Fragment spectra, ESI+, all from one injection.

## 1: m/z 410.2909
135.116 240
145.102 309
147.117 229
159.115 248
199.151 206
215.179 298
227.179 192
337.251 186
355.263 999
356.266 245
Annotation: Ion formula C23H40NO5+; adduct and structure open. A better scan would help confirm this. Retention time: 329 s.

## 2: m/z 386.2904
81.070 185 C6H9+
83.086 113 C6H11+
95.086 850 C7H11+
97.102 102 C7H13+
109.101 830 C8H13+
123.117 234 C9H15+
144.102 212 C7H14NO2+
165.164 419 C12H21+
183.174 368 C12H23O+
386.290 999 precursor
Annotation: Ion C21H40NO5+, likely [M+H]+ of C21H39NO5; structure open. Retention time: 330 s.

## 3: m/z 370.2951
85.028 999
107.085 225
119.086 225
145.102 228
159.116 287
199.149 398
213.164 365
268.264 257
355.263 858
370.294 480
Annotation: Tentative composition C21H40NO4+. A better scan would help confirm this. Retention time: 357 s.

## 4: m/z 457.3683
107.085 627 C8H11+
119.086 610 C9H11+
133.101 861 C10H13+
145.101 650 C11H13+
147.117 660 C11H15+
159.117 865 C12H15+
161.132 733 C12H17+
175.148 999 C13H19+
189.164 729 C14H21+
201.165 896 C15H21+
Annotation: Ion C30H49O3+, likely [M+H]+ of C30H48O3; structure open. Likely class: Prenol lipids. Retention time: 361 s.

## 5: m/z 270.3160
156.173 41
158.190 431 C10H24N+
159.195 25
270.315 999 precursor
Annotation: [M]+ of C18H40N, probably Dimethyldioctylammonium, CCCCCCCC[N+](C)(C)CCCCCCCC. Likely class: Organonitrogen compounds. Retention time: 374 s.
Ranked candidates for C18H40N [M]+: Dimethyldioctylammonium, CCCCCCCC[N+](C)(C)CCCCCCCC 0.83; none of these 0.17

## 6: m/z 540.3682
120.082 487 C8H10N+ phenylalanine immonium
166.087 999 C9H12NO2+ (*NC(Cc1ccccc1)C(=O)O)
213.166 90
229.158 168 C16H21O+
321.256 257
339.269 351 C24H35O+
340.273 126
483.248 140
504.348 442 C33H46NO3+
505.351 121
Annotation: [M+H]+ of C33H49NO5, probably Phe-DCA, CC(CCC(=O)NC(Cc1ccccc1)C(=O)O)C1CCC2C3CCC4CC(O)CCC4(C)C3CC(O)C12C. Likely class: Steroids and steroid derivatives. Retention time: 388 s.
Ranked candidates for C33H49NO5 [M+H]+: Phe-DCA, CC(CCC(=O)NC(Cc1ccccc1)C(=O)O)C1CCC2C3CCC4CC(O)CCC4(C)C3CC(O)C12C 0.72; Phenylalanine conjugated chenodeoxycholic acid, CC(CCC(=O)NC(Cc1ccccc1)C(=O)O)C1CCC2C3C(O)CC4CC(O)CCC4(C)C3CCC12C 0.04; none of these 0.24

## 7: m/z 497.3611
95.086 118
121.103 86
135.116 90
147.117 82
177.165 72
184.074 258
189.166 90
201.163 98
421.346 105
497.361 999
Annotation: Low-mass fragments fit 147.117 C11H15+, 95.086 C7H11+. Retention time: 392 s.

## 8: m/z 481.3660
135.116 130
149.132 157
161.134 142
163.148 237 C12H19+
203.179 188
215.179 124 C16H23+
247.206 128 C17H27O+
423.361 219
441.374 201 C30H49O2+
481.365 999 precursor
Annotation: Ion C30H50NaO3+, likely [M+Na]+ of C30H50O3; structure open. Retention time: 444 s.

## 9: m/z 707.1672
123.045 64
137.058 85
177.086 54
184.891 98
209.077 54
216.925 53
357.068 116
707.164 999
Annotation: Likely siloxane background ion. A better scan would help confirm this. Retention time: 578 s.

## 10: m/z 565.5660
184.889 83
281.295 265 C18H37N2+
282.279 999 C18H36NO+
283.281 189
299.308 205
309.327 101 C20H41N2+
310.311 941 C20H40NO+
311.313 146
327.336 241 C20H43N2O+
328.347 74
Annotation: Tentative composition C36H73N2O2+. This spectrum alone may not be enough to confirm it. Retention time: 600 s.
Ranked candidates for C36H72N2O2 [M+H]+: N-[2-(hexadecanoylamino)ethyl]octadecanamide, CCCCCCCCCCCCCCCCCC(=O)NCCNC(=O)CCCCCCCCCCCCCCC 0.11; CCCCCCCCCCCCCCCC(=O)NCCN(CC)C(=O)CCCCCCCCCCCCCCC (in silico) 0.05; none of these 0.84

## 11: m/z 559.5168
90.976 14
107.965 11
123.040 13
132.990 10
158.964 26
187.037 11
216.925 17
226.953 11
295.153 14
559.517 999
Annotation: Likely inorganic or metal-containing ion. Retention time: 691 s.

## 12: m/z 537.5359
123.042 54
162.995 28
205.046 26
281.295 246 C18H37N2+
282.280 999 C18H36NO+
283.282 266
299.307 208 C18H39N2O+
300.309 45
349.202 28
535.324 57
Annotation: Ion C34H69N2O2+, likely [M+H]+ of C34H68N2O2; structure open. A better scan would help confirm this. Retention time: 694 s.
Ranked candidates for C34H68N2O2 [M+H]+: N-[2-(hexadecanoylamino)ethyl]hexadecanamide, CCCCCCCCCCCCCCCC(=O)NCCNC(=O)CCCCCCCCCCCCCCC 0.32; 2-hexyl-N-[2-(2-hexyldecanoylamino)ethyl]decanamide, CCCCCCCCC(CCCCCC)C(=O)NCCNC(=O)C(CCCCCC)CCCCCCCC 0.05; none of these 0.63

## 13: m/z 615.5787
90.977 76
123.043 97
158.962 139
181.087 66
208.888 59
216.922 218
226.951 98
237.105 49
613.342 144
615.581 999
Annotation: Likely inorganic or metal-containing ion. Retention time: 721 s.

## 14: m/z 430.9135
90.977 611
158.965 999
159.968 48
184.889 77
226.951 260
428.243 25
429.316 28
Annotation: Likely salt cluster ion: C6H6O12Na7+. Retention time: 729 s.

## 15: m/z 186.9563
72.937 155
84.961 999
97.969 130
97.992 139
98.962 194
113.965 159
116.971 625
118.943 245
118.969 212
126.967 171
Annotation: Likely inorganic or metal-containing ion. Retention time: 747 s.

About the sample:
Species: Acinonyx jubatus
Instrument: maXis
Run details: material: feces; method: C18 positive ESI maXis; health: unhealthy; treatment: original diet (Special Beef)
Dataset: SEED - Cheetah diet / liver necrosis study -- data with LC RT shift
